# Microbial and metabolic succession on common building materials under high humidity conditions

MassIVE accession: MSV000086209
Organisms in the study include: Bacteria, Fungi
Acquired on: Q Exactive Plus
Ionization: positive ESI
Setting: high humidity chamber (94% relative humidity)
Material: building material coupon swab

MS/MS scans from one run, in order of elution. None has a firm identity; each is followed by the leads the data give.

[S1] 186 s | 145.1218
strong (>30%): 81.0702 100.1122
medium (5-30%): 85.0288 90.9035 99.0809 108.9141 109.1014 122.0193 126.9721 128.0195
Ion C8H17O2+, likely [M+H]+ of C8H16O2; structure open. Much of the strong signal is not assigned to this ion.

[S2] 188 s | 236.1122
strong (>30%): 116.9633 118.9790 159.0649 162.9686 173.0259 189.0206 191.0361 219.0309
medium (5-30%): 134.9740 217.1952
Ion C9H18NO6+, likely [M+NH4]+ of C9H14O6; structure open. Much of the strong signal is not assigned to this ion.

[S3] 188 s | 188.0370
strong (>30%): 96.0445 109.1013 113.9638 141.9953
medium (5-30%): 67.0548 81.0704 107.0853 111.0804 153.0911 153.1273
Ion formula probably C7H10NO3S+.
Peak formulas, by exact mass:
- 67.0548 = C5H7+
- 81.0704 = C6H9+
- 96.0445 = C5H6NO+ (C2H4O2S lost)
- 113.9638 = C3NO2S+ (C4H10O lost)
- 141.9953 = C5H4NO2S+ (C2H6O lost)
